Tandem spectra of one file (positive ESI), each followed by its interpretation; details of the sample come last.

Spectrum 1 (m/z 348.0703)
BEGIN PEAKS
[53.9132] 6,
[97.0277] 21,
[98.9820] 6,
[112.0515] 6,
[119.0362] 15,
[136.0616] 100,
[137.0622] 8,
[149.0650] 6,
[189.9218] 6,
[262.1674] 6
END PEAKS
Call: [M+H]+ of C10H14N5O7P; a weak lead is adenosine 5'-monophosphate, Nc1ncnc2c1ncn2C1OC(COP(=O)(O)O)C(O)C1O or something close to it. Estimated probability 0.67. Retention time: 22 s.
Possible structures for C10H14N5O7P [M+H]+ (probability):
adenosine 5'-monophosphate, Nc1ncnc2c1ncn2C1OC(COP(=O)(O)O)C(O)C1O (17%)
2'-Adenylic acid, Nc1ncnc2c1ncn2C1OC(CO)C(O)C1OP(=O)(O)O (12%)
N=c1ncn(C2OC(COP(=O)(O)O)C(O)C2O)c2nc[nH]c12 (5%)
3'-AMP, Nc1ncnc2c1ncn2C1OC(CO)C(OP(=O)(O)O)C1O (4%)
Alpha-adenosine monophosphate, Nc1ncnc2ncn(C3OC(COP(=O)(O)O)C(O)C3O)c12 (3%)
something else (59%)
Assigned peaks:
97.0277 C5H5O2+

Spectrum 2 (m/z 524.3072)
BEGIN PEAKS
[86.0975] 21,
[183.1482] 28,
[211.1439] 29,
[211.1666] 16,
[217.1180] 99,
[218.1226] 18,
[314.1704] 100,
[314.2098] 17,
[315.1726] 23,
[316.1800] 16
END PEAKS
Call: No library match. No formula scored well. Low-mass fragments fit 86.0975 C5H12N+. Retention time: 175 s.

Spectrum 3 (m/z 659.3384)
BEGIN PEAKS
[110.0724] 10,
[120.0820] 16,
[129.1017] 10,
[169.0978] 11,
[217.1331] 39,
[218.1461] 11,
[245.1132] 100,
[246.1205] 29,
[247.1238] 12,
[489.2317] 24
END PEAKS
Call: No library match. No formula scored well. Low-mass fragments fit 120.0820 C8H10N+. Retention time: 207 s.

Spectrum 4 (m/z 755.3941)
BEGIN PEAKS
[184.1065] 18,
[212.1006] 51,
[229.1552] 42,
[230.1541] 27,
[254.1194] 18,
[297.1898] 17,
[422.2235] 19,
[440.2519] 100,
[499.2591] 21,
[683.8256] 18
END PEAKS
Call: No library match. No formula scored well. Retention time: 213 s.

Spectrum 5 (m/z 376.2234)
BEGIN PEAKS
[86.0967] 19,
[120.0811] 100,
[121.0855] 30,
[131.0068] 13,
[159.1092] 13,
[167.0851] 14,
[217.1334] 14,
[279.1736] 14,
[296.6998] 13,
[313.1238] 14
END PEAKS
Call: Tentative composition C20H30N3O4+. Estimated probability 0.51. Retention time: 226 s.
Possible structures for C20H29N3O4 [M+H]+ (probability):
Leu-Phe-Pro, CC(C)CC(N)C(=O)NC(Cc1ccccc1)C(=O)N1CCCC1C(=O)O (6%)
Ile-Phe-Pro, CCC(C)C(N)C(=O)NC(Cc1ccccc1)C(=O)N1CCCC1C(=O)O (4%)
something else (90%)
Assigned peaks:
86.0967 C5H12N+
120.0811 C8H10N+
167.0851 C13H11+
217.1334 C13H17N2O+ (loss of C7H13NO3)

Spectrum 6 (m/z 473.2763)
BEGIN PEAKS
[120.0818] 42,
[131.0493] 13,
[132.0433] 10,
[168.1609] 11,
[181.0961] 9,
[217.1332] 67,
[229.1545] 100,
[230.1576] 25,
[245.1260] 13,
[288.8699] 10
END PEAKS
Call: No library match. No formula scored well. Low-mass fragments fit 120.0818 C8H10N+. Retention time: 232 s.

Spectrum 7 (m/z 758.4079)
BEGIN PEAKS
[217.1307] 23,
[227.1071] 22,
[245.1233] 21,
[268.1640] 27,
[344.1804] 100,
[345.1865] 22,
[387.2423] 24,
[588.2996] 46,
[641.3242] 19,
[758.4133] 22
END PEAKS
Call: Likely formula C37H55N7O10 ([M+H]+, ion C37H56N7O10+). This scan alone may not settle the call. Estimated probability 0.80. Retention time: 235 s.
Possible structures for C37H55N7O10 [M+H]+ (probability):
CC(NC(=O)C(N)C(C)C)C(=O)N1CCCC1C(=O)NC(Cc1ccccc1)C(=O)N1CCCC1C(=O)NC(CCC(=O)O)C(=O)NC(C(=O)O)C(C)C (in silico) (16%)
something else (84%)
Assigned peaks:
227.1071 C15H15O2+
641.3242 C32H45N6O8+ (loss of C5H11NO2)
758.4133 C37H56N7O10+ precursor

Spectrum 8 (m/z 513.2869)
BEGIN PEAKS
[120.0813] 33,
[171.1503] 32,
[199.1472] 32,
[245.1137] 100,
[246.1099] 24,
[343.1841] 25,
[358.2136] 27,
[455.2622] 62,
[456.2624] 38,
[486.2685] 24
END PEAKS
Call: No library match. No formula scored well. Low-mass fragments fit 171.1503 C9H19N2O+, 120.0813 C8H10N+. Retention time: 243 s.

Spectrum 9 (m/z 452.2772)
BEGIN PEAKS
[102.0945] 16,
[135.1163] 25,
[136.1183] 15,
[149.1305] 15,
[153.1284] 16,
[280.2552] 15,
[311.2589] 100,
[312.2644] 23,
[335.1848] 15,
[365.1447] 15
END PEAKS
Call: Tentative composition C21H43NO7P+. Retention time: 370 s.

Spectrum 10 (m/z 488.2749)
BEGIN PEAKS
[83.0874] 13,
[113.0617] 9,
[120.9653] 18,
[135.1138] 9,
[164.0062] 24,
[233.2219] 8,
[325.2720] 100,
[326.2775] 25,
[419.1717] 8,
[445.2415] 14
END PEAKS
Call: Probably LPE 17:1, C22H44NO7P, as [M+Na]+. Estimated probability 0.74. Retention time: 389 s.

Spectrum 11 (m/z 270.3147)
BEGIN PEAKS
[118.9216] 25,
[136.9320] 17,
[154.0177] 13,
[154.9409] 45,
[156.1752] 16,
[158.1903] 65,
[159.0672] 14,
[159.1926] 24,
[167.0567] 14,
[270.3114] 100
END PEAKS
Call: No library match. No formula scored well. Low-mass fragments fit 158.1903 C10H24N+, 156.1752 C10H22N+. Retention time: 395 s.

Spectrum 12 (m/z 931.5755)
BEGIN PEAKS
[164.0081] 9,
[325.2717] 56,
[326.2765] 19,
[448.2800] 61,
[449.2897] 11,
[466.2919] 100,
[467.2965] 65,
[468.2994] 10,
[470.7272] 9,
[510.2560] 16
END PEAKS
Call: Tentative composition C50H84NaO14+. Estimated probability 0.54. Retention time: 395 s.

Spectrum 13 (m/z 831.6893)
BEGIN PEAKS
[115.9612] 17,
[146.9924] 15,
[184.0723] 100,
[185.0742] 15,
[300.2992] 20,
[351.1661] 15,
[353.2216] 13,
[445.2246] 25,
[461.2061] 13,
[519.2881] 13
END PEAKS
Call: Tentative composition C47H96N2O7P+. This scan alone may not settle the call. Retention time: 398 s.

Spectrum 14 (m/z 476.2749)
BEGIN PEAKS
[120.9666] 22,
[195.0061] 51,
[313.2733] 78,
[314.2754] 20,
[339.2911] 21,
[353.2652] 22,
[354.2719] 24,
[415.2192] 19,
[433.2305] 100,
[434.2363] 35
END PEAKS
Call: Tentatively the lipid LPE 16:0 (C21H44NO7P, [M+Na]+). Estimated probability 0.54. Retention time: 402 s.
Assigned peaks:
313.2733 C19H37O3+ (loss of C2H7NNaO4P)
353.2652 C19H38NaO4+ (loss of C2H6NO3P)
415.2192 C19H37NaO6P+ (loss of C2H7NO)
433.2305 C19H39NaO7P+ (loss of C2H5N)

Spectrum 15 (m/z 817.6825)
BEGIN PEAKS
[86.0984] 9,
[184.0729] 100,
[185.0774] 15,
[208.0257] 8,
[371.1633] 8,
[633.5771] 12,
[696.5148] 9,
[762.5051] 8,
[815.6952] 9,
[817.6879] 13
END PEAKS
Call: Likely formula C46H90NO7P ([M+NH4]+, ion C46H94N2O7P+). Estimated probability 0.74. Retention time: 437 s.
Assigned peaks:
184.0729 C5H15NO4P+
817.6879 C46H94N2O7P+ precursor

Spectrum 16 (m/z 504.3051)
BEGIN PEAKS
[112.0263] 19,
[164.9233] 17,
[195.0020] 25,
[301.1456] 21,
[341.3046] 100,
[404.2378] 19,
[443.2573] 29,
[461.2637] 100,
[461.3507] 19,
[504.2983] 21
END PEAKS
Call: Tentatively the lipid LPE 18:0 (C23H48NO7P, [M+Na]+). Retention time: 441 s.

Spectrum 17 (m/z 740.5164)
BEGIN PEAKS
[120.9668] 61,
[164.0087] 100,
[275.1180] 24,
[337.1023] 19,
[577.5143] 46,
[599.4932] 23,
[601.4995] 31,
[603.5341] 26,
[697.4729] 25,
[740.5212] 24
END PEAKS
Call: Tentative composition C39H76NNaO8P+. Likely class: Glycerophospholipids. Another ion of the same compound would help confirm this. Estimated probability 0.88. Retention time: 453 s.
Assigned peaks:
164.0087 C2H8NNaO4P+
603.5341 C37H72NaO4+ (loss of C2H4NO4P)
697.4729 C37H71NaO8P+ (loss of C2H5N)
740.5212 C39H76NNaO8P+ precursor

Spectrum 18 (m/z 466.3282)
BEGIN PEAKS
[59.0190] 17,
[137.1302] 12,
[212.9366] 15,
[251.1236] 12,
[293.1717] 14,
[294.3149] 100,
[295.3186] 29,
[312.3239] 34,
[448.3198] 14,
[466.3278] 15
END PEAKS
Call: Tentative composition C23H49NO6P+. Likely class: Glycerophospholipids. Estimated probability 0.86. Retention time: 456 s.
Assigned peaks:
294.3149 C20H40N+ (loss of C3H9O6P)
312.3239 C20H42NO+ (loss of C3H7O5P)
448.3198 C23H47NO5P+ (loss of H2O)
466.3278 C23H49NO6P+ precursor

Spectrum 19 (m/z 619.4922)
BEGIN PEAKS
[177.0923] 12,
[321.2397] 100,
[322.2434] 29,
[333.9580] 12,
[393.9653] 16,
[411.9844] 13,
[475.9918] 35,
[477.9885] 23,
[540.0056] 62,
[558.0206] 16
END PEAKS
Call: Tentative composition C38H67O6+. Some main peaks are unassigned, so the spectrum may be mixed. Retention time: 468 s.

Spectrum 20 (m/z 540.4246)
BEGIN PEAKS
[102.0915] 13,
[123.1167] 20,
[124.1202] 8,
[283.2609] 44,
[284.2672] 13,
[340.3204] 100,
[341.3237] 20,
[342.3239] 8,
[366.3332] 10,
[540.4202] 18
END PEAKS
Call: Likely formula C31H57NO6 ([M+H]+, ion C31H58NO6+). Estimated probability 0.77. Retention time: 470 s.
Possible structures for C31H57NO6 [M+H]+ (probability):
CCCCCCCCCCCCCCCC(=O)OCCN1C(C)(C)CC(OC(=O)CCC(=O)O)CC1(C)C (in silico) (23%)
something else (77%)
Assigned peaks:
102.0915 C5H12NO+
123.1167 C9H15+
283.2609 C18H35O2+
340.3204 C21H42NO2+
540.4202 C31H58NO6+ precursor

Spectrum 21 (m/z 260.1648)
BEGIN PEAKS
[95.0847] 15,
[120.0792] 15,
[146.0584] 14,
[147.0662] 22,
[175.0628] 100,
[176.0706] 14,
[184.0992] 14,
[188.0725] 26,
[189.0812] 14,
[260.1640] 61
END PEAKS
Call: The ion is C16H22NO2+. This scan alone may not settle the call. Retention time: 474 s.

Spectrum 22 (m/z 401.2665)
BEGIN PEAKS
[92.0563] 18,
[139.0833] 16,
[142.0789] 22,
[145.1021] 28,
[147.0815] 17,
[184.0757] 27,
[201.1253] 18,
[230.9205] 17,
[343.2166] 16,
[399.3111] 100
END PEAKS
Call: Tentative composition C23H38NaO4+. Another ion of the same compound would help confirm this. Some main peaks are unassigned, so the spectrum may be mixed. Retention time: 475 s.

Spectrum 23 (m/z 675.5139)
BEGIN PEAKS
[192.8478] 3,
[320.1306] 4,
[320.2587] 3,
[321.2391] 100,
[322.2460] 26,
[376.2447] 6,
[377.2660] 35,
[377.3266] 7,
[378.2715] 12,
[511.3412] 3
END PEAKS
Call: Tentative composition C39H72NaO7+. Estimated probability 0.50. Retention time: 475 s.
Assigned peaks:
321.2391 C18H34NaO3+
377.3266 C21H45O5+

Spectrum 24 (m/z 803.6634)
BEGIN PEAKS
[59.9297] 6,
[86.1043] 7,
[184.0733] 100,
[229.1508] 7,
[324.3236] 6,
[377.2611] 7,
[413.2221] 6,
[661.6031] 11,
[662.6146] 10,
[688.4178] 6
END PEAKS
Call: Probably SM 40:1;O3, C45H91N2O7P, as [M+H]+. Estimated probability 0.74. Retention time: 481 s.
Assigned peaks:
184.0733 C5H15NO4P+
324.3236 C21H42NO+

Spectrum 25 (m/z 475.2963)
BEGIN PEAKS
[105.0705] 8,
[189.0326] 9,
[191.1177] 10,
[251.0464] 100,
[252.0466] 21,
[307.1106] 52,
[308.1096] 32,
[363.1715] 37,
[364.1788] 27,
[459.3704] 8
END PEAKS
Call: Tentative composition C28H44O4P+. Estimated probability 0.57. Retention time: 491 s.
Possible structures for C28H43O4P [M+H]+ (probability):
CC(C)(C)CC(C)(C)c1ccc(OP(=O)(O)Oc2ccc(C(C)(C)CC(C)(C)C)cc2)cc1 (29%)
bis(4-tert-butylphenyl) 2-ethylhexyl phosphate, CCCCC(CC)COP(=O)(Oc1ccc(C(C)(C)C)cc1)Oc1ccc(C(C)(C)C)cc1 (13%)
something else (58%)
Assigned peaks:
105.0705 C8H9+
251.0464 C12H12O4P+
307.1106 C16H20O4P+ (loss of C12H24)
363.1715 C20H28O4P+ (loss of C8H16)

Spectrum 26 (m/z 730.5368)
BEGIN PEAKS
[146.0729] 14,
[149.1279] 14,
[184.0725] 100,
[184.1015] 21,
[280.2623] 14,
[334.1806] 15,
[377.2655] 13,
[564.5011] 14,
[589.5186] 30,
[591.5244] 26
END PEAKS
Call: Tentative composition C40H77NO8P+. Likely class: Glycerophospholipids. Estimated probability 0.74. Retention time: 494 s.
Assigned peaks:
184.0725 C5H15NO4P+
280.2623 C18H34NO+
377.2655 C23H37O4+
564.5011 C35H66NO4+ (loss of C5H11O4P)
589.5186 C38H69O4+ (loss of C2H8NO4P)

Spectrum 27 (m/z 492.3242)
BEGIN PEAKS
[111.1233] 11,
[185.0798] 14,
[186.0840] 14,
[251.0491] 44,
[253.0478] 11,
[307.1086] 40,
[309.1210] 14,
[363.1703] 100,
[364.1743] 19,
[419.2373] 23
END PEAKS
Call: Tentative composition C30H42N3O3+. This scan alone may not settle the call. Estimated probability 0.75. Retention time: 495 s.
Assigned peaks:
307.1086 C18H15N2O3+ (loss of C12H27N)
309.1210 C18H17N2O3+ (loss of C12H25N)
363.1703 C22H23N2O3+ (loss of C8H19N)

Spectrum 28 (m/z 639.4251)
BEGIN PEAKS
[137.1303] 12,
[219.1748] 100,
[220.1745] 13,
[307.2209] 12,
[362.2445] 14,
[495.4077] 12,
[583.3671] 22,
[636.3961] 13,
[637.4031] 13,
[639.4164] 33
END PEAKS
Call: Tentative composition C39H59O7+. Another ion of the same compound would help confirm this. Retention time: 511 s.

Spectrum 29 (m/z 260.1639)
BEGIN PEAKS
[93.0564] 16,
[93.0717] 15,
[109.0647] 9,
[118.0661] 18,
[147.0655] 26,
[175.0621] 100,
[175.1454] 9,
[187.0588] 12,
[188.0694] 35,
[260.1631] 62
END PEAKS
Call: Tentatively 2-heptyl-3-hydroxy-4(1H)-Quinolone, CCCCCCCc1nc2ccccc2c(O)c1O (C16H21NO2, [M+H]+). Likely class: Quinolines and derivatives. Estimated probability 0.54. Retention time: 513 s.
Possible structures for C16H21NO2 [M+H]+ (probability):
2-heptyl-3-hydroxy-4(1H)-Quinolone, CCCCCCCc1nc2ccccc2c(O)c1O (54%)
something else (46%)
Assigned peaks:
109.0647 C7H9O+ (loss of C9H13NO)
118.0661 C8H8N+ (loss of C8H14O2)
188.0694 C11H10NO2+ (loss of C5H12)
260.1631 C16H22NO2+ precursor

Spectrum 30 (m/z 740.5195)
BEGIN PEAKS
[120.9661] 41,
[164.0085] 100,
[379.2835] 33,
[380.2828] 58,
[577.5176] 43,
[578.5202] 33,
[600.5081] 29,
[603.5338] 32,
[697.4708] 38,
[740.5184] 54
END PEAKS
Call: Tentatively the lipid PE 34:1 (C39H76NO8P, [M+Na]+). Estimated probability 0.57. Retention time: 520 s.
Assigned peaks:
164.0085 C2H8NNaO4P+
603.5338 C37H72NaO4+ (loss of C2H4NO4P)
740.5184 C39H76NNaO8P+ precursor

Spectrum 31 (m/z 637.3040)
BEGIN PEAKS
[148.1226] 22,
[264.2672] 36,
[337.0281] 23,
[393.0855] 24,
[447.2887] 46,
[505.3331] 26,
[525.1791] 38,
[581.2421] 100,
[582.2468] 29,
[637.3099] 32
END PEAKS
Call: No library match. No formula scored well. Neutral losses: C4H8 to 581.2421. Retention time: 520 s.

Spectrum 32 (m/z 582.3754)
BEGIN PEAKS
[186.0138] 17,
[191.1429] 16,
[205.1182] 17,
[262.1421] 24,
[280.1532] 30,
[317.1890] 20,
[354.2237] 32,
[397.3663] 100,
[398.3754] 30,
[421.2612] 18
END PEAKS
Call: Tentatively the lipid LPS 22:0 (C28H56NO9P, [M+H]+). This scan alone may not settle the call. Estimated probability 0.50. Retention time: 524 s.
Assigned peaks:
191.1429 C13H19O+
262.1421 C15H20NO3+
280.1532 C15H22NO4+
397.3663 C25H49O3+ (loss of C3H8NO6P)

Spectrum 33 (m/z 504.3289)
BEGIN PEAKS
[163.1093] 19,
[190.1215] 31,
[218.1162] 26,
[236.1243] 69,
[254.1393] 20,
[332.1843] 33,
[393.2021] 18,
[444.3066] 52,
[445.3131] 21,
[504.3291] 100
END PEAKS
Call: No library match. Ranked ion formulas (unconfirmed): C27H47NNaO6+ (84% of fragment height). Neutral losses: C2H4O2 to 444.3066. Retention time: 525 s.

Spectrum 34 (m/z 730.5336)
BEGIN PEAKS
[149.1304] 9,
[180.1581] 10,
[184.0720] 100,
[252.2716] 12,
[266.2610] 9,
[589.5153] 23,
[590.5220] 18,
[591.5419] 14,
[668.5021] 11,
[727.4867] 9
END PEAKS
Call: Tentative composition C40H77NO8P+. Estimated probability 0.74. Retention time: 532 s.
Assigned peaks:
184.0720 C5H15NO4P+
589.5153 C38H69O4+ (loss of C2H8NO4P)
668.5021 C38H71NO6P+ (loss of C2H6O2)

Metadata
Species named by the depositors: Homo sapiens
Instrument: maXis
Preparation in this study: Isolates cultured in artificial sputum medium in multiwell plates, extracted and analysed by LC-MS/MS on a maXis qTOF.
Medium: artificial sputum medium
Material: culture
Dataset: CF Strains ASM Media
Keywords: Cystic Fibrosis, isolates, pathogen
Accession: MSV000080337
